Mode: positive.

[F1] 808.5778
184.0761	100	C12H10NO+
627.5319	32
808.5744	24	C44H84NNaO8P+ precursor
146.9853	19
625.5074	13
747.4966	11
805.5180	11
341.3021	11
435.2769	9
477.3258	9
628.5353	9
81.0403	8
354.2800	7	C24H36NO+
166.0303	7
Result: Best ion formula, uncertain: C44H84NNaO8P+. Another ion of the same compound would help confirm this. Elutes at 10.5 min.

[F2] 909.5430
283.0189	100	C6H13NaO9P+
909.5552	64	C47H83NaO13P+ precursor
649.5096	21
772.5198	19
650.5178	18
774.5259	18
628.5359	17
651.5313	14
773.5228	14	C45H73O10+
840.5516	13
226.9507	13
627.5251	12
180.9205	11
838.3047	11
Result: Likely the lipid PI 38:4 (C47H83O13P, [M+Na]+). Elutes at 13.2 min.

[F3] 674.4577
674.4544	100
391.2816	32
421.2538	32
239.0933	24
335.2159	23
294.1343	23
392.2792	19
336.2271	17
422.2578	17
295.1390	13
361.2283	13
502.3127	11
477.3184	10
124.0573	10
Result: Not annotated. Elutes at 10.3 min.

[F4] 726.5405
363.2882	100	C23H39O3+
184.0755	57	C12H10NO+
366.1940	52	C20H31O4P+•
685.4301	48
324.1766	40
306.1703	34	C17H24NO4+
686.4431	28
307.1761	25
551.3651	18
491.3450	17
492.3496	17
364.2781	16
325.1870	16
362.2100	16
Result: Best ion formula, uncertain: C41H77NO7P+. Elutes at 9.8 min.

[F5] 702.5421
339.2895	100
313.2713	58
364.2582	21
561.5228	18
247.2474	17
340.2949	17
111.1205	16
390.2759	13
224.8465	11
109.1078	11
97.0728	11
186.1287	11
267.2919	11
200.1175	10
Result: Ion C39H77NO7P+, likely [M+H]+ of C39H76NO7P; structure open. Elutes at 11.5 min.

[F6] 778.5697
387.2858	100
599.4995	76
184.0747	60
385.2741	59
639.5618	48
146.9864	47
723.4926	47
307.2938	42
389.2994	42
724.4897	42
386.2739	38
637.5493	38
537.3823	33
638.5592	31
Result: Mass differences fit C2H8NO4P to 637.5493. Elutes at 13.3 min.

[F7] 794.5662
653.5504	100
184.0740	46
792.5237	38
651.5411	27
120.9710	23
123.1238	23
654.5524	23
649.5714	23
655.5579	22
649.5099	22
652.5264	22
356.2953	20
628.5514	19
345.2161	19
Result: Best ion formula, uncertain: C45H81NO8P+. Elutes at 10.6 min.

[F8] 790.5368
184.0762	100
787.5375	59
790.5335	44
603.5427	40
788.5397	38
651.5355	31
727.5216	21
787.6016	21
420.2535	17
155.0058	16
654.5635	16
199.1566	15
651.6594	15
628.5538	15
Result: Best ion formula, uncertain: C45H77NO8P+. Elutes at 11.0 min.

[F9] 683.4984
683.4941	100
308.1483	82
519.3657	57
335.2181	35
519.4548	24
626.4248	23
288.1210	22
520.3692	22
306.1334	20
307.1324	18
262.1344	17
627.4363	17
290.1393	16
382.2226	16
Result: Mass differences fit C4H8 to 627.4363. Elutes at 10.5 min.

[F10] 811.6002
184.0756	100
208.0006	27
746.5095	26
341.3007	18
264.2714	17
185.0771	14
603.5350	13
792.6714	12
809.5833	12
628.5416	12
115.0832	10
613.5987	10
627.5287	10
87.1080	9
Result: Best ion formula, uncertain: C46H85NO8P+. What was isolated is the M+1 isotope of that ion. Elutes at 13.0 min.

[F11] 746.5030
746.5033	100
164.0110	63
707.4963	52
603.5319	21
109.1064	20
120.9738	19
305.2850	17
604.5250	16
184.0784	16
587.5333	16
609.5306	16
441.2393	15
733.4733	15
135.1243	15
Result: Unassigned. Elutes at 12.4 min.

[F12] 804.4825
184.0759	100	C12H10NO+
804.4843	43	C44H71NO10P+ precursor
749.5012	26
146.9866	19
383.1729	17	C22H25NO5+•
801.5510	15
802.4745	14
626.5186	14
625.5100	13
417.3395	11	C30H43N+•
603.5359	11
281.2283	10
450.1700	10	C22H29NO7P+
665.5500	10
Result: Best ion formula, uncertain: C44H71NO10P+. Elutes at 9.5 min.

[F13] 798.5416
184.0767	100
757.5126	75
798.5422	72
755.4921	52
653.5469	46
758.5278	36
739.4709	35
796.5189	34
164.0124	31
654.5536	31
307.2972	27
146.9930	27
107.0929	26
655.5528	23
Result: Mass differences fit C3H9N to 739.4709. Elutes at 9.7 min.

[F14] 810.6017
184.0767	100	C12H10NO+
208.0029	48
746.5016	33
810.5955	25	C46H85NO8P+ precursor
87.0561	25
603.5566	24
627.5392	16	C44H69NO+•
436.9712	16
472.8021	15
749.5018	15
184.1024	15
186.0891	14	C5H17NO4P+
604.5461	14	C35H75NO4P+
242.2841	14	C16H36N+
Result: Likely the lipid PC 38:4 (C46H84NO8P, [M+H]+). Elutes at 12.5 min.

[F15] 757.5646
184.0752	100	C12H10NO+
757.5670	46	C45H78N2O5P+ precursor
573.4771	15
146.9851	14	C4H4O4P+
551.5089	10
185.0827	10
574.4871	7
697.4759	7
361.2656	6
698.4833	6
646.4531	6
200.1199	5
387.1736	5
167.9809	5
Result: A weak lead: SM 40:7;O2, C45H79N2O6P, [M+H-H2O]+. Elutes at 12.7 min.

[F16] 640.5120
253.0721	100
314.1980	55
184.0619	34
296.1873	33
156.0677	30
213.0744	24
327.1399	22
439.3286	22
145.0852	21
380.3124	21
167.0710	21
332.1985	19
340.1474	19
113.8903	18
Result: Best ion formula, uncertain: C37H70NO7+. The call may need more than this one scan. Elutes at 11.3 min.

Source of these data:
Organism or sample type: Mus musculus
Mass spectrometer: maXis
Sample: health: healthy; sex: female; extract: methanol-water (1:1); genotype: specific pathogen free; method: extraction methanol-water (1:1); C18 positive ESI
Project: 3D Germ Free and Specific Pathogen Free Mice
Tags: mouse
Accession: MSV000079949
